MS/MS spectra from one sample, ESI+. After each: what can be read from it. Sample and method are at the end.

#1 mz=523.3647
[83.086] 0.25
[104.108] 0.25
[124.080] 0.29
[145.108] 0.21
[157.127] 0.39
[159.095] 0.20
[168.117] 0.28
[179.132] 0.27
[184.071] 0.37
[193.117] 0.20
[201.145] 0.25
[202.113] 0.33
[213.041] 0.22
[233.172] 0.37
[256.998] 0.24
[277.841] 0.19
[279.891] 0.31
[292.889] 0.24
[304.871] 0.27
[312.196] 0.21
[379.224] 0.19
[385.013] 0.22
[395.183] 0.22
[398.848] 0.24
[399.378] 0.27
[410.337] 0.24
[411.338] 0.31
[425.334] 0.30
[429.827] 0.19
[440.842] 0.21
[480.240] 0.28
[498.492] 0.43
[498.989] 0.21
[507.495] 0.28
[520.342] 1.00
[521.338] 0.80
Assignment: Low-mass fragments fit 104.108 C5H14NO+, 83.086 C6H11+. Eluted at 5.7 min.

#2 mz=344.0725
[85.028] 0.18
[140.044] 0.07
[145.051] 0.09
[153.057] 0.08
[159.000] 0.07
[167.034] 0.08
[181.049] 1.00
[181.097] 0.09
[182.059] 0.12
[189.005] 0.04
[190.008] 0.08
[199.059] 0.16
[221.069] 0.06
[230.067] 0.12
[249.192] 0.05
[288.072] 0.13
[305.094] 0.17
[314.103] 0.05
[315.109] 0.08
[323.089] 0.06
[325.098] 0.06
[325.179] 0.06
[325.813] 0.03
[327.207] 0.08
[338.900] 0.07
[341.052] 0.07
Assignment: Tentative formulas, best first: C12H14N3O9+ 0.18. Eluted at 2.9 min.

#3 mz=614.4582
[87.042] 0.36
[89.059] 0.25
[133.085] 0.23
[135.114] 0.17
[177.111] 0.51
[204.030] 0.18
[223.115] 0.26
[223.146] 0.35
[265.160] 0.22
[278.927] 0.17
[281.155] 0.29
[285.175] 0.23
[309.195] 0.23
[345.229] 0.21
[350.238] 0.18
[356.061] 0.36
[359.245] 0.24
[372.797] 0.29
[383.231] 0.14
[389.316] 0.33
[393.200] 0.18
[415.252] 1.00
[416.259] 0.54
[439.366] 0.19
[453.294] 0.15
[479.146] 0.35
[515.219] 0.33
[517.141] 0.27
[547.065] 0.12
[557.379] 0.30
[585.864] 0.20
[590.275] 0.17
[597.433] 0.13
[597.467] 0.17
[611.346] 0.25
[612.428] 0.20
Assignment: Precursor loses NH3 to 597.433. Low-mass fragments fit 89.059 C4H9O2+. Eluted at 6.9 min.

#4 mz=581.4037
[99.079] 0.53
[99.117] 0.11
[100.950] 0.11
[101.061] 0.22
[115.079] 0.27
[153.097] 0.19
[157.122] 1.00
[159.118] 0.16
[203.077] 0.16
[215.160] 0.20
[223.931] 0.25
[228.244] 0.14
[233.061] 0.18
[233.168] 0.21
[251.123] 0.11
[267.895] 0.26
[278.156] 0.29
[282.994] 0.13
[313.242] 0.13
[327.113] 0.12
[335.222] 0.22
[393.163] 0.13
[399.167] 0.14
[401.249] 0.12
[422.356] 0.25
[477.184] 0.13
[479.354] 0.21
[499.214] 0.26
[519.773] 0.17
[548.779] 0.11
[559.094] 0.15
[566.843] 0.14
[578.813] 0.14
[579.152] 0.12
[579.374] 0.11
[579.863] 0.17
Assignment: Low-mass fragments fit 101.061 C5H9O2+, 99.117 C7H15+. Eluted at 6.0 min.

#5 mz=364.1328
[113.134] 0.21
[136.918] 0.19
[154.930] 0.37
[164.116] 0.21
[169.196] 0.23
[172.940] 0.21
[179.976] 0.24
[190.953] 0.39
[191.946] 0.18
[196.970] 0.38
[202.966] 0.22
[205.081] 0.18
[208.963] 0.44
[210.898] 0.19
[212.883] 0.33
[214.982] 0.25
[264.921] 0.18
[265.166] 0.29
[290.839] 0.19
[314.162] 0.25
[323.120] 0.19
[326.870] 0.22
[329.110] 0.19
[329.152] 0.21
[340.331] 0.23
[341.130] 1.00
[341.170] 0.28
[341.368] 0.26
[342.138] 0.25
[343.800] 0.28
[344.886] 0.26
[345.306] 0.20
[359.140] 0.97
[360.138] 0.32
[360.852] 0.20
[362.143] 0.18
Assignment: Low-mass fragments fit 113.134 C8H17+. Eluted at 5.4 min.

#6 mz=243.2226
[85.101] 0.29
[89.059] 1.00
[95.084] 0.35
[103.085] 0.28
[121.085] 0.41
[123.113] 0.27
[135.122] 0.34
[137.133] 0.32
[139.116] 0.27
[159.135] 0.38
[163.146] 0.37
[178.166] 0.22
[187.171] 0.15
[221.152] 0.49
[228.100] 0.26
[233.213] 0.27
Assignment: Unknown. Eluted at 7.3 min.

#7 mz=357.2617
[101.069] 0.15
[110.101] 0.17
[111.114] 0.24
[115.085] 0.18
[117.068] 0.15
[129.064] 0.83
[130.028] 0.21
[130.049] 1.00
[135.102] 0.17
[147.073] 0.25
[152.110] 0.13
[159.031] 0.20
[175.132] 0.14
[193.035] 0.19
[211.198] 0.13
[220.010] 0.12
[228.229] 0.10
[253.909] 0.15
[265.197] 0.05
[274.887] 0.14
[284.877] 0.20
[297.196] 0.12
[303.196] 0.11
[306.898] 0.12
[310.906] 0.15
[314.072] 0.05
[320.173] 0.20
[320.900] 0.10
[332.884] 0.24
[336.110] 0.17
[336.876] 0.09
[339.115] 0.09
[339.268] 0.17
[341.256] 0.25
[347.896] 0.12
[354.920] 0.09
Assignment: Low-mass fragments fit 115.085 C5H11N2O+, 101.069 C4H9N2O+. Eluted at 5.6 min.

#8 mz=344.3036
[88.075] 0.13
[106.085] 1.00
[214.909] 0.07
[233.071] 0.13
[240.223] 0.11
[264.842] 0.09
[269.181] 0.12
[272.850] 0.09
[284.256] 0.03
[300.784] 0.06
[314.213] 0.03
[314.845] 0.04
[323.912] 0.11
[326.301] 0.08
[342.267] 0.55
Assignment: Low-mass fragments fit 106.085 C4H12NO2+, 88.075 C4H10NO+. Eluted at 6.7 min.

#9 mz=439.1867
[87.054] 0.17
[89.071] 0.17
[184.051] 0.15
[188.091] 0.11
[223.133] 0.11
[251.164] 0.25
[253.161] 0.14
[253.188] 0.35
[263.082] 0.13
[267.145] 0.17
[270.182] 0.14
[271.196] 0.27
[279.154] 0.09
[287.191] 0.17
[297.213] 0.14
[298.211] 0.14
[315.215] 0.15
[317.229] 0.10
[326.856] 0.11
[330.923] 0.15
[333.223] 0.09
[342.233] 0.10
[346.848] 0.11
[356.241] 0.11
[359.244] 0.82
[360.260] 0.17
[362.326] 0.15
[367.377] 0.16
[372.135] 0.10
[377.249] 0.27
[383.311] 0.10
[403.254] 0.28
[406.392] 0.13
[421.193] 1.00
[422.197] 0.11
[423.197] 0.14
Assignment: Low-mass fragments fit 89.071 C3H9N2O+, 87.054 C3H7N2O+. Eluted at 6.9 min.

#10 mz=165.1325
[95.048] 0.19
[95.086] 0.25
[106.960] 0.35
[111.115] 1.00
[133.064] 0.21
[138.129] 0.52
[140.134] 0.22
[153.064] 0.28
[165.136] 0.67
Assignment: No annotation. Eluted at 4.3 min.

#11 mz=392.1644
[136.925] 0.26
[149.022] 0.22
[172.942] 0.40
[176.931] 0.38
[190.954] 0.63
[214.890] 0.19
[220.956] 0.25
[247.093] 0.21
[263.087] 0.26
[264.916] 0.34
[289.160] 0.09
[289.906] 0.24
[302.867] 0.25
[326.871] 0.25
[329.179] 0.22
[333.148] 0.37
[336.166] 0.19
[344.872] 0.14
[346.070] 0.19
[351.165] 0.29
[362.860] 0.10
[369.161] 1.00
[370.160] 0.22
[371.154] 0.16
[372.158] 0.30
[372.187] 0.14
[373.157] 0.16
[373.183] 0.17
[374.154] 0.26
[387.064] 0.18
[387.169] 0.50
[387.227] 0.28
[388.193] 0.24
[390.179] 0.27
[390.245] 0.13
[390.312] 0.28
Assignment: Precursor loses H2O to 374.154, HF to 372.158. Eluted at 6.2 min.

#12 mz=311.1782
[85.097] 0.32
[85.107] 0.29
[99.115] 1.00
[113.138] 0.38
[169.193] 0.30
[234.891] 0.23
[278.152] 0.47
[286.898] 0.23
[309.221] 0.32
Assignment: Low-mass fragments fit 169.193 C12H25+, 99.115 C7H15+. Eluted at 5.8 min.

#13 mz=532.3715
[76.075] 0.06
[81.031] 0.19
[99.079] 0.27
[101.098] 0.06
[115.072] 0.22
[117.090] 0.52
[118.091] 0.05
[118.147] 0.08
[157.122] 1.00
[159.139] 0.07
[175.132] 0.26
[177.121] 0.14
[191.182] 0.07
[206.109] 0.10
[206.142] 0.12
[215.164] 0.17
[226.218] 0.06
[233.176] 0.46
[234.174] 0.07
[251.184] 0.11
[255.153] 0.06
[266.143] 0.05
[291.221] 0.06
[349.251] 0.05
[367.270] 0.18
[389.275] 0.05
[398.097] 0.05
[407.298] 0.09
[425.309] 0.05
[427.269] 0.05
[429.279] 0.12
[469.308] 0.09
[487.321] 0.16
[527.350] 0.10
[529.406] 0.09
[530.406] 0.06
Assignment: Low-mass fragments fit 101.098 C6H13O+, 76.075 C3H10NO+. Eluted at 7.9 min.

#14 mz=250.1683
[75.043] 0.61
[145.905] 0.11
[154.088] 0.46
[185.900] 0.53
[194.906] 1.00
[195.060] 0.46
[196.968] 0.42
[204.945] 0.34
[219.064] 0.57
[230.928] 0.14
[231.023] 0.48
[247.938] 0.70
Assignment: No annotation. Eluted at 4.4 min.

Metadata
Species: Homo sapiens
Instrument: maXis
Run details: material: facial skin swab; method: C18 reverse phase, ESI positive, maXis; clinical group: healthy; extract: ethanol-water 1:1
Data set: Shiseido skin samples
MassIVE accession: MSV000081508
